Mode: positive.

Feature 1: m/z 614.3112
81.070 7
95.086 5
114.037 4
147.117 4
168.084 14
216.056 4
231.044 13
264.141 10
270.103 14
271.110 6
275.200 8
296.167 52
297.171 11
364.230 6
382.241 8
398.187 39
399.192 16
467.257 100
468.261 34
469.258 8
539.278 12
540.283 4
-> C29H48N3O9S+; most likely C29H47N3O9S as [M+H]+. No structure assigned. Likely class: Carboxylic acids and derivatives. Another ion of the same compound would help confirm this. Retention time: 259 s.
Fragment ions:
- 539.278: C27H43N2O7S+ loss of C2H5NO2
- 467.257: C24H39N2O5S+ loss of C5H9NO4
- 398.187: C19H30N2O5S+•
- 382.241: C21H36NO3S+
- 364.230: C21H34NO2S+
- 296.167: C16H26NO2S+
- 275.200: C18H27O2+
- 270.103: C18H12N3+
- 264.141: C15H22NOS+
- 168.084: C9H14NS+
- 147.117: C11H15+
- 114.037: C5H8NS+
- 95.086: C7H11+
- 81.070: C6H9+

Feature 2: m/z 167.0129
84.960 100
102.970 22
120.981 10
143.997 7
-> Likely inorganic or metal-containing ion. Retention time: 265 s.

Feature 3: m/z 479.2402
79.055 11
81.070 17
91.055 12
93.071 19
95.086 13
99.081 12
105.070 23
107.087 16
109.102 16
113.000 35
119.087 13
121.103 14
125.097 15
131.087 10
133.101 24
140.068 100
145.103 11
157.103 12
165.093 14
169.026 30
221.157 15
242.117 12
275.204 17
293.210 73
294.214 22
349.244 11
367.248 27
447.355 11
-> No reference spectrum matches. Formula: undetermined. Small ions: 105.070 C8H9+, 81.070 C6H9+. Retention time: 266 s.

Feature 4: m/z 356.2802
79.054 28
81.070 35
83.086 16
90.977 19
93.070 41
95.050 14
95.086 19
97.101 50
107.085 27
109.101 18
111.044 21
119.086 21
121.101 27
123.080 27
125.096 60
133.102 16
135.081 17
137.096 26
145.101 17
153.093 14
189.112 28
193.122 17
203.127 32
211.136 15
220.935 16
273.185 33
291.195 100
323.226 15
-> C20H38NO4+; most likely C20H34O4 as [M+NH4]+. No structure assigned. Retention time: 266 s.
Fragment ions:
- 203.127: C10H19O4+ loss of C10H19N
- 193.122: C12H17O2+ loss of C8H21NO2
- 189.112: C9H17O4+ loss of C11H21N
- 145.101: C11H13+
- 137.096: C9H13O+
- 135.081: C9H11O+
- 125.096: C8H13O+
- 123.080: C8H11O+
- 119.086: C9H11+
- 111.044: C6H7O2+
- 109.101: C8H13+
- 107.085: C8H11+
- 97.101: C7H13+
- 95.086: C7H11+
- 95.050: C6H7O+
- 93.070: C7H9+
- 83.086: C6H11+
- 81.070: C6H9+
- 79.054: C6H7+

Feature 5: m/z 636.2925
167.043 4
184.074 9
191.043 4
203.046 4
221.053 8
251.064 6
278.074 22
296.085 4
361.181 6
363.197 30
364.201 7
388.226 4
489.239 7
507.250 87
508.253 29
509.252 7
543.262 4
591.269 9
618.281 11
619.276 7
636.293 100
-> C29H47N3NaO9S+; most likely C29H47N3O9S as [M+Na]+. No structure assigned. Likely class: Carboxylic acids and derivatives. Retention time: 259 s.
Fragment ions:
- 636.293: C29H47N3NaO9S+ (precursor)
- 618.281: C29H45N3NaO8S+ loss of H2O
- 591.269: C28H44N2NaO8S+ loss of CH3NO
- 507.250: C24H40N2NaO6S+ loss of C5H7NO3
- 489.239: C24H38N2NaO5S+ loss of C5H9NO4
- 363.197: C19H32NaO3S+
- 221.053: C8H10N2NaO4+
- 191.043: C7H8N2NaO3+
- 184.074: C10H11NNaO+
- 167.043: C5H8N2NaO3+

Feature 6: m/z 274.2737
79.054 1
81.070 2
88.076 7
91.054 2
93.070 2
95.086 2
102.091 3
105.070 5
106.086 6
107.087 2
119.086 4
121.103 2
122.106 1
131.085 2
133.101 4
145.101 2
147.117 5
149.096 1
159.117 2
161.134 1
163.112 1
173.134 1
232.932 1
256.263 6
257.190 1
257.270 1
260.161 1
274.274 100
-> Ion formula probably C16H36NO2+. Retention time: 263 s.

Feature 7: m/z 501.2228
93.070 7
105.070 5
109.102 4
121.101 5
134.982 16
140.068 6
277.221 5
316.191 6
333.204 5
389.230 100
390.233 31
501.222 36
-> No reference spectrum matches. Formula: undetermined. Small ions: 93.070 C7H9+. Retention time: 261 s.

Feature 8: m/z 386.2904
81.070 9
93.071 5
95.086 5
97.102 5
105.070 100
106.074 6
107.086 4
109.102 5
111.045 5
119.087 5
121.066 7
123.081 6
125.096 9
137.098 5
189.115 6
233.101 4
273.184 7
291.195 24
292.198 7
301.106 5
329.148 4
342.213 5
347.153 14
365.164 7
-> Ion formula probably C21H40NO5+. Another ion of the same compound would help confirm this. Retention time: 264 s.
Fragment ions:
- 291.195: C18H27O3+ loss of C3H13NO2
- 125.096: C8H13O+
- 123.081: C8H11O+
- 109.102: C8H13+
- 107.086: C8H11+
- 105.070: C8H9+
- 97.102: C7H13+
- 95.086: C7H11+
- 81.070: C6H9+

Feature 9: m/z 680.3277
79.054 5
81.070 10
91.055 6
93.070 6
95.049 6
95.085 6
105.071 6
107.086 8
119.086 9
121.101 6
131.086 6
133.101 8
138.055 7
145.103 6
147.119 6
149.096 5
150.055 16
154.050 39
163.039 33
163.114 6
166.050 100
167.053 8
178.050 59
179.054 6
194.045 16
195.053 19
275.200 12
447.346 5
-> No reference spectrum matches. Formula: undetermined. Small ions: 154.050 C7H8NO3+, 149.096 C10H13O+, 138.055 C7H8NO2+, 131.086 C10H11+, 119.086 C9H11+, 107.086 C8H11+, 95.085 C7H11+, 95.049 C6H7O+, 93.070 C7H9+, 91.055 C7H7+, 81.070 C6H9+, 79.054 C6H7+. Retention time: 264 s.

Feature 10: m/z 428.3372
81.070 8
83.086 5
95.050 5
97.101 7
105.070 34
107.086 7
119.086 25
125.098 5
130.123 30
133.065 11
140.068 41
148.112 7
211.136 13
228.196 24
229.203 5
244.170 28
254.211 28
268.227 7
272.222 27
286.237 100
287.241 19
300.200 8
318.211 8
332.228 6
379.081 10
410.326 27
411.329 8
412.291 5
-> Ion formula probably C24H46NO5+. This scan alone may not settle the call. Retention time: 259 s.
Fragment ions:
- 410.326: C24H44NO4+ loss of H2O
- 286.237: C16H32NO3+ loss of C8H14O2
- 272.222: C15H30NO3+ loss of C9H16O2
- 268.227: C16H30NO2+ loss of C8H16O3
- 254.211: C15H28NO2+ loss of C9H18O3
- 228.196: C13H26NO2+
- 211.136: C15H17N+•
- 148.112: C10H14N+
- 133.065: C9H9O+
- 130.123: C7H16NO+
- 119.086: C9H11+
- 107.086: C8H11+
- 105.070: C8H9+
- 97.101: C7H13+
- 83.086: C6H11+
- 81.070: C6H9+

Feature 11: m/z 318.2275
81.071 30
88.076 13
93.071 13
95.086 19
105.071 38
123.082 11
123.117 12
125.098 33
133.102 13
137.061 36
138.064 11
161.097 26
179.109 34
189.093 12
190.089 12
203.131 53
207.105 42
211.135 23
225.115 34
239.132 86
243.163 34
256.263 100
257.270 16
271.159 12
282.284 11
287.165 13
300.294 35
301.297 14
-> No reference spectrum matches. Formula: undetermined. Small ions: 123.117 C9H15+, 95.086 C7H11+. Retention time: 265 s.

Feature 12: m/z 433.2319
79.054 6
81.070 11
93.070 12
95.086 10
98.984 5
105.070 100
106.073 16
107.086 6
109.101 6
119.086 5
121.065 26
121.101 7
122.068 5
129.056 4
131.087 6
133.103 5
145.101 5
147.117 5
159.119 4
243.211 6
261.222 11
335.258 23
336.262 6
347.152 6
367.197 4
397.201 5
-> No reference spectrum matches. Tentative formulas, best first: C23H33N2O6+, score 0.19. Small ions: 147.117 C11H15+, 121.065 C8H9O+, 119.086 C9H11+, 109.101 C8H13+, 107.086 C8H11+, 105.070 C8H9+, 95.086 C7H11+, 93.070 C7H9+, 81.070 C6H9+, 79.054 C6H7+. Retention time: 265 s.

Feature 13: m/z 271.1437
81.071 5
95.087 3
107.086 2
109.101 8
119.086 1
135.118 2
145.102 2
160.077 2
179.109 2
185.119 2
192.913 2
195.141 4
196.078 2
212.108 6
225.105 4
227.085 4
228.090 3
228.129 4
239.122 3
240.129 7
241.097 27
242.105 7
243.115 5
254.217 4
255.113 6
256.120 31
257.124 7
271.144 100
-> C16H19N2O2+; most likely C16H18N2O2 as [M+H]+. No structure assigned. This scan alone may not settle the call. Retention time: 262 s.
Fragment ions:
- 271.144: C16H19N2O2+ (precursor)
- 256.120: C15H16N2O2+•
- 255.113: C15H15N2O2+ loss of CH4
- 242.105: C14H14N2O2+•
- 241.097: C14H13N2O2+ loss of C2H6
- 212.108: C14H14NO+ loss of C2H5NO
- 145.102: C11H13+ loss of C5H6N2O2
- 135.118: C10H15+ loss of C6H4N2O2
- 119.086: C9H11+ loss of C7H8N2O2
- 109.101: C8H13+ loss of C8H6N2O2
- 107.086: C8H11+ loss of C8H8N2O2
- 81.071: C6H9+ loss of C10H10N2O2

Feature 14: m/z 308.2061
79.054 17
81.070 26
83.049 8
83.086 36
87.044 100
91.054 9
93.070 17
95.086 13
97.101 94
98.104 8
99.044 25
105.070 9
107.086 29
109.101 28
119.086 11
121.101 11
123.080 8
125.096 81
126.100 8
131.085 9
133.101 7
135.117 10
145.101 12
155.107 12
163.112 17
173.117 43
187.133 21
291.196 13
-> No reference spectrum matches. Tentative formulas, best first: C14H30NO6+, score 0.62. The first would be C14H26O6 as [M+NH4]+. Under C14H30NO6+: assigned ions: 187.133 C10H19O3+, 173.117 C9H17O3+, 163.112 C11H15O+, 155.107 C9H15O2+, 145.101 C11H13+, 135.117 C10H15+, 131.085 C10H11+, 125.096 C8H13O+, 123.080 C8H11O+, 119.086 C9H11+, 109.101 C8H13+, 107.086 C8H11+, 105.070 C8H9+, 99.044 C5H7O2+, 97.101 C7H13+, 95.086 C7H11+, 93.070 C7H9+, 91.054 C7H7+, 87.044 C4H7O2+, 83.086 C6H11+, 83.049 C5H7O+, 81.070 C6H9+, 79.054 C6H7+. Retention time: 260 s.

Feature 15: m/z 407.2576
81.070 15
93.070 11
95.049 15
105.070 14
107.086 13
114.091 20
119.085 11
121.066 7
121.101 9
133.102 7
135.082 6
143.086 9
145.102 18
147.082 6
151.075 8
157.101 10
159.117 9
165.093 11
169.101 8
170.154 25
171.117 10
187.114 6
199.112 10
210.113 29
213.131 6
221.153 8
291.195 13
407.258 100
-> C27H35O3+; most likely C27H34O3 as [M+H]+. No structure assigned. This scan alone may not settle the call. Retention time: 263 s.
Fragment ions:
- 407.258: C27H35O3+ (precursor)
- 291.195: C18H27O3+ loss of C9H8
- 221.153: C14H21O2+ loss of C13H14O
- 199.112: C14H15O+
- 171.117: C13H15+
- 169.101: C13H13+
- 159.117: C12H15+
- 157.101: C12H13+
- 151.075: C9H11O2+
- 145.102: C11H13+
- 143.086: C11H11+
- 119.085: C9H11+
- 107.086: C8H11+
- 105.070: C8H9+
- 95.049: C6H7O+
- 93.070: C7H9+
- 81.070: C6H9+
Ranked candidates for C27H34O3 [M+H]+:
- Nandrolone phenpropionate, CC12CCC3C4CCC(=O)C=C4CCC3C1CCC2OC(=O)CCc1ccccc1 0.29
- CC12CCC3C4C=CC(=O)CC4CCC3C1CCC2OC(=O)CCc1ccccc1 0.15
- CC(C(=O)OC1CCC2C3CCC4=CC(=O)CCC4C3CCC12C)c1ccccc1 0.03
- none of these 0.53

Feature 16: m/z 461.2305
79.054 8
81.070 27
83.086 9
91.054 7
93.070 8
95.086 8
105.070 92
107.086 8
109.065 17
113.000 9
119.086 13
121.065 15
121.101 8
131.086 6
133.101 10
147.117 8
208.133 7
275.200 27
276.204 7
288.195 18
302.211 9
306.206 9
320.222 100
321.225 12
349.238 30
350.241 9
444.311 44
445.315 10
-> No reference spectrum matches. Formula: undetermined. Small ions: 147.117 C11H15+, 131.086 C10H11+, 121.065 C8H9O+, 119.086 C9H11+, 109.065 C7H9O+, 107.086 C8H11+, 105.070 C8H9+, 95.086 C7H11+, 93.070 C7H9+, 91.054 C7H7+, 83.086 C6H11+, 81.070 C6H9+, 79.054 C6H7+. Retention time: 262 s.

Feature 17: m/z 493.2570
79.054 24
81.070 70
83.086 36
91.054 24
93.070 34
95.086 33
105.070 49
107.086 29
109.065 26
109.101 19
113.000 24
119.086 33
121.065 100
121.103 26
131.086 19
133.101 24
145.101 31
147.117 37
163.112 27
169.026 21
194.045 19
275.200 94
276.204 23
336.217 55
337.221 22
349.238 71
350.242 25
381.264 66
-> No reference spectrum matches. Formula: undetermined. Small ions: 163.112 C11H15O+, 147.117 C11H15+, 145.101 C11H13+, 131.086 C10H11+, 121.065 C8H9O+, 119.086 C9H11+, 109.101 C8H13+, 109.065 C7H9O+, 107.086 C8H11+, 105.070 C8H9+, 95.086 C7H11+, 93.070 C7H9+, 91.054 C7H7+, 83.086 C6H11+, 81.070 C6H9+, 79.054 C6H7+. Retention time: 263 s.

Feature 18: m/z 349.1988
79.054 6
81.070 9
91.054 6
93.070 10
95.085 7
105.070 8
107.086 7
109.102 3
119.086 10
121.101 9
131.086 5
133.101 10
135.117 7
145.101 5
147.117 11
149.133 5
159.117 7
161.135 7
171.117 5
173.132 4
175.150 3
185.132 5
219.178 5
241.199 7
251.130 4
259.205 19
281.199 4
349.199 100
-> C18H30NaO5+; most likely C18H30O5 as [M+Na]+. No structure assigned. Another ion of the same compound would help confirm this. Retention time: 258 s.
Fragment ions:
- 349.199: C18H30NaO5+ (precursor)
- 185.132: C14H17+ loss of C4H13NaO5
- 173.132: C13H17+ loss of C5H13NaO5
- 171.117: C13H15+ loss of C5H15NaO5
- 159.117: C12H15+ loss of C6H15NaO5
- 149.133: C11H17+
- 147.117: C11H15+
- 145.101: C11H13+
- 135.117: C10H15+
- 131.086: C10H11+
- 119.086: C9H11+
- 107.086: C8H11+
- 105.070: C8H9+
- 95.085: C7H11+
- 93.070: C7H9+
- 91.054: C7H7+
- 81.070: C6H9+
- 79.054: C6H7+

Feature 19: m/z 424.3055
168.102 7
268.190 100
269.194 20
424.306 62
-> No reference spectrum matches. Tentative formulas, best first: C24H42NO5+, score 0.70. Under C24H42NO5+: assigned ions: 268.190 C15H26NO3+, 168.102 C9H14NO2+. Retention time: 264 s.

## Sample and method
Source: Zea mays
Acquired on: Q-Exactive
Preparation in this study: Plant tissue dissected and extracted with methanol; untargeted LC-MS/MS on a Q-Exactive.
Study design: Corn tissue was incubated with Bacillus subtilis and compared with untreated control corn. Plant tissues were dissected and extracted with methanol for untargeted LC-MS/MS profiling, with samples arranged in multi-well plates.
Extract: methanol
Material: corn plant tissue
Treatment: untreated control
Project: Corn-Bacillus Interaction V
